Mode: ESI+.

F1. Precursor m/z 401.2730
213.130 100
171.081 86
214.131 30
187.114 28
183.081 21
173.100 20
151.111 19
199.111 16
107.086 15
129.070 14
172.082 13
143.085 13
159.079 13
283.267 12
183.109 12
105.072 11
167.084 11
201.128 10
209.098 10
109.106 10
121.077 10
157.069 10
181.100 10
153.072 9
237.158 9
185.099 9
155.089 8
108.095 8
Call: By mass alone: 121.077 C7H9N2+, 107.086 C8H11+. RT 35.2 min.

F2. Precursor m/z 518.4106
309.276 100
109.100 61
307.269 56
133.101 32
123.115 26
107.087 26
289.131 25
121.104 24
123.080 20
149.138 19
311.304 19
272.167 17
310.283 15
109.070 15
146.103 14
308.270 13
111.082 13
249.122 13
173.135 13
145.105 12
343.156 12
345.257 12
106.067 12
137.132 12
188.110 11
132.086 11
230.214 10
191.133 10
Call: By mass alone: 133.101 C10H13+. RT 35.3 min.

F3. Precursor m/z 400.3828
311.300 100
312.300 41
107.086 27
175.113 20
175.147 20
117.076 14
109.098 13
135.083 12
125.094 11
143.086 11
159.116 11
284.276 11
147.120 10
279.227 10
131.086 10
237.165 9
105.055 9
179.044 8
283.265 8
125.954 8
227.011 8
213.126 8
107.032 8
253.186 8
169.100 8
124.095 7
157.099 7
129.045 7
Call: By mass alone: 143.086 C11H11+, 131.086 C10H11+, 107.086 C8H11+, 105.055 C4H9O3+. RT 36.8 min.

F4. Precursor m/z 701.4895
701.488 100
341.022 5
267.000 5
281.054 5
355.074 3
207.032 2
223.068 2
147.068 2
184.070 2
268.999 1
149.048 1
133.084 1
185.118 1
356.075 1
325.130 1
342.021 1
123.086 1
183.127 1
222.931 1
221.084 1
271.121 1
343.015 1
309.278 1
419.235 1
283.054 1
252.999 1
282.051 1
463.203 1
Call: Reads as siloxane background ion. A better scan would help confirm this. RT 36.8 min.

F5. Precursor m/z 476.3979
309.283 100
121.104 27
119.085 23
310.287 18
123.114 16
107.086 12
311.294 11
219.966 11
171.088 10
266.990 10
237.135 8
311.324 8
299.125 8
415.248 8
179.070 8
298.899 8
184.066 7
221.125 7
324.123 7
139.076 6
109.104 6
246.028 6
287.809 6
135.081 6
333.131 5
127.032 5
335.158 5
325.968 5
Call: By mass alone: 171.088 C6H11N4O2+, 135.081 C9H11O+, 107.086 C8H11+. RT 37.6 min.

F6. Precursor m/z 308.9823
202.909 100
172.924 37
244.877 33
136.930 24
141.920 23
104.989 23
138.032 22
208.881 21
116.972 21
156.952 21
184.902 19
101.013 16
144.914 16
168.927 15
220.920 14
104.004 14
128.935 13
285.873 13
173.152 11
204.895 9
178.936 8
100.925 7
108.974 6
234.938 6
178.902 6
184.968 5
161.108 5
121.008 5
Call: Reads as inorganic or metal-containing ion. RT 38.2 min.

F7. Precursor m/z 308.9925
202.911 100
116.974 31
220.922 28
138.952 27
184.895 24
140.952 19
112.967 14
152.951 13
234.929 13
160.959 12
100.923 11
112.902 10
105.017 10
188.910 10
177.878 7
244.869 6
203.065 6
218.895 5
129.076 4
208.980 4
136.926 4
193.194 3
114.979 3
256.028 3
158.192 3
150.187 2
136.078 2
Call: Reads as inorganic or metal-containing ion. RT 38.8 min.

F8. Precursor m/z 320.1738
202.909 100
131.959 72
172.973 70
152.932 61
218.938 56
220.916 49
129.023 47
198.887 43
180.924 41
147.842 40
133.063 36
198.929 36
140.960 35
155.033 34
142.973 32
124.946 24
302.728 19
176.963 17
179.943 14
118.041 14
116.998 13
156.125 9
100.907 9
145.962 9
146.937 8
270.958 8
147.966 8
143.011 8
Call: By mass alone: 156.125 C6H14N5+, 118.041 C6H4N3+. RT 42.4 min.

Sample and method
Listed for the study as a whole: Human, Rat, Mouse, Monkey
MS platform: 6530 QTOF/MS
This injection: material: liver microsomes; time: 4 h
Title: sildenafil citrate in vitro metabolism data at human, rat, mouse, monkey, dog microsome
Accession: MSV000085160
